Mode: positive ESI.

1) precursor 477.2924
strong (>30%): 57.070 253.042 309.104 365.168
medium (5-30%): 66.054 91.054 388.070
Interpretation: Fragments: 365.168 C20H27FO3P+, 309.104 C16H19FO3P+, 57.070 C4H9+. Tentative composition C28H43FO3P+. (p = 0.62). Retention 11.1 min.
Ranked candidates for C28H42FO3P [M+H]+: CC(C)(C)c1ccc(OP(=O)(F)Oc2ccc(C(C)(C)C)cc2C(C)(C)C)c(C(C)(C)C)c1 0.49 | not listed 0.51

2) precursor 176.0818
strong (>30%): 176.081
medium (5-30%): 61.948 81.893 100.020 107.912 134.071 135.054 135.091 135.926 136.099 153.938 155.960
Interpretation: Neutral losses: C2H2O to 134.071. Tentative composition C9H10N3O+. This spectrum alone may not be enough to confirm it. Retention 11.1 min.

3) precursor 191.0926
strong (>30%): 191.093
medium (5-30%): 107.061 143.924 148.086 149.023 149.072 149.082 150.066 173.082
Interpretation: Neutral losses: H2O to 173.082, C2H2O to 149.082, HNCO to 148.086. Composition C9H11N4O+; not identified further. (p = 1.00). Retention 11.2 min.

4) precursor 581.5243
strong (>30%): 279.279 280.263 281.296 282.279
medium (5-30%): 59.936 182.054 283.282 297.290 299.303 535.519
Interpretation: Neutral losses: CH2O2 to 535.519. Assigned ions: 282.279 C18H36NO+, 281.296 C18H37N2+, 280.263 C18H34NO+. Tentative composition C35H69N2O4+. (p = 0.72). Retention 11.4 min.

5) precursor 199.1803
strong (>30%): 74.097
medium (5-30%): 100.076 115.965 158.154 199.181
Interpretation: Assigned ions: 158.154 C9H20NO+, 100.076 C5H10NO+, 74.097 C4H12N+. Ion C11H23N2O+, likely [M+H]+ of C11H22N2O; structure open. (p = 0.83). Retention 11.5 min.
Ranked candidates for C11H22N2O [M+H]+: 3-cyclohexyl-1,1-diethylurea, CCN(CC)C(=O)NC1CCCCC1 0.19 | not listed 0.81

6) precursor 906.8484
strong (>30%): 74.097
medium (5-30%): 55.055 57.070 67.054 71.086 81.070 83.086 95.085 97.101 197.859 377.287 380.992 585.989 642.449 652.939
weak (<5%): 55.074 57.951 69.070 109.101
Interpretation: Unassigned. Retention 11.8 min.

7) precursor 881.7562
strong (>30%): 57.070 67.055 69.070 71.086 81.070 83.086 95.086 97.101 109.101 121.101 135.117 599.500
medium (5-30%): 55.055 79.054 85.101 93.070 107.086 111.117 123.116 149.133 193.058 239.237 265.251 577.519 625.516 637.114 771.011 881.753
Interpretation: Main product ions: 95.086 C7H11+, 83.086 C6H11+, 81.070 C6H9+. Ion C55H102NaO6+, likely [M+Na]+ of C55H102O6; structure open. Likely class: Glycerolipids. (p = 0.89). Retention 12.3 min.

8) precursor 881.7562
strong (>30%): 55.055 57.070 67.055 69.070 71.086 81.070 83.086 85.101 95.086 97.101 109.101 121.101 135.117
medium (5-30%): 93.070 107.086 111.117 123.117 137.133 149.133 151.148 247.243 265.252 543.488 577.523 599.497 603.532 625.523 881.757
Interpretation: Assigned ions: 109.101 C8H13+, 95.086 C7H11+, 83.086 C6H11+, 81.070 C6H9+, 69.070 C5H9+, 67.055 C5H7+. Ion C55H102NaO6+, likely [M+Na]+ of C55H102O6; structure open. Likely class: Glycerolipids. (p = 0.89). Retention 12.8 min.

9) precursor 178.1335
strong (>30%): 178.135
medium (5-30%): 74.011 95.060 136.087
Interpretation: Neutral losses: C3H6 to 136.087. Fragment formulas: 136.087 C7H10N3+, 95.060 C5H7N2+. Tentatively Modaline, Cc1nccnc1N1CCCCC1 or a related isomer (C10H15N3, [M+H]+). (p = 0.53). Retention 12.8 min.
Ranked candidates for C10H15N3 [M+H]+: Modaline, Cc1nccnc1N1CCCCC1 0.48 | not listed 0.52

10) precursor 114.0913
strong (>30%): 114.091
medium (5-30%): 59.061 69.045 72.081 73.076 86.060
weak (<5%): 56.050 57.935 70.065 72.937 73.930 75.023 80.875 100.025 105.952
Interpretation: Neutral losses: C2H4 to 86.060, C2H2O to 72.081. Peaks explained: 86.060 C4H8NO+, 72.081 C4H10N+, 56.050 C3H6N+. Composition C6H12NO+; not identified further. Retention 12.9 min.

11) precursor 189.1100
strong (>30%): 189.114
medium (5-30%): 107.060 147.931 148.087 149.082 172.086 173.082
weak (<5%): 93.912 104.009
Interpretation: Unassigned. Retention 13.0 min.

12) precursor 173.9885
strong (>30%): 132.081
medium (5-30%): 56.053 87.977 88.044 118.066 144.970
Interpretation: No confident match or formula. Retention 13.6 min.

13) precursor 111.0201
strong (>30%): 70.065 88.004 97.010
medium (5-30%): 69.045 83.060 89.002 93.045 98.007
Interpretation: No confident match or formula. Retention 13.6 min.

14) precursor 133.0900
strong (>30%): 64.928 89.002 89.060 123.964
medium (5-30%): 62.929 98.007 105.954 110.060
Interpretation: No confident match or formula. Retention 13.7 min.

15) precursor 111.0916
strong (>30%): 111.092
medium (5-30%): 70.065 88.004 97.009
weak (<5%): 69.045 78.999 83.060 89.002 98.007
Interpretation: Neutral losses: C2H4 to 83.060, C3H6 to 69.045. Main product ions: 70.065 C4H8N+, 69.045 C3H5N2+. Composition C6H11N2+; not identified further. Retention 13.7 min.

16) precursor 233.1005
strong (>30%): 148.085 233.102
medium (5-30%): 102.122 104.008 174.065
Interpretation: Ion C9H14N4NaO2+, likely [M+Na]+ of C9H14N4O2; structure open. (p = 0.82). Retention 13.7 min.
Ranked candidates for C9H14N4O2 [M+Na]+: N-[2-(1-methylimidazol-4-yl)ethylcarbamoyl]acetamide, CC(=O)NC(=O)NCCc1cn(C)cn1 0.28 | 1-[2-(1-methylimidazol-4-yl)ethyl]-3-(2-oxoethyl)urea, Cn1cnc(CCNC(=O)NCC=O)c1 0.06 | not listed 0.66

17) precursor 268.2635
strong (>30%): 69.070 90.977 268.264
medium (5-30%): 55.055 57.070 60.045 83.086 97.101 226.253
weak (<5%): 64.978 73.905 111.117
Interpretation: Neutral losses: C2H2O to 226.253. Fragment formulas: 226.253 C15H32N+, 97.101 C7H13+, 83.086 C6H11+, 69.070 C5H9+, 60.045 C2H6NO+, 57.070 C4H9+. Tentative composition C17H34NO+. (p = 0.80). Retention 13.8 min.
Ranked candidates for C17H33NO [M+H]+: N-[(E)-pentadec-2-enyl]acetamide, CCCCCCCCCCCCC=CCNC(C)=O 0.27 | not listed 0.73

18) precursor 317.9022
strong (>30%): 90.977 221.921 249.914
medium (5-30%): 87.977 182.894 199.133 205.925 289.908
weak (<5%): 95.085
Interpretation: Reads as inorganic or metal-containing ion. (p = 0.80). Retention 13.8 min.

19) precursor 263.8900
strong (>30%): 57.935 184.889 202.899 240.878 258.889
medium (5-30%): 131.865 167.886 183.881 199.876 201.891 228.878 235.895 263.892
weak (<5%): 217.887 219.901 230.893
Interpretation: Reads as inorganic or metal-containing ion. (p = 0.80). Retention 14.0 min.

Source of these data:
Instrument: Q Exactive
Run details: run type: blank
Project: ABX 3D Mouse Plates 22-28
Accession: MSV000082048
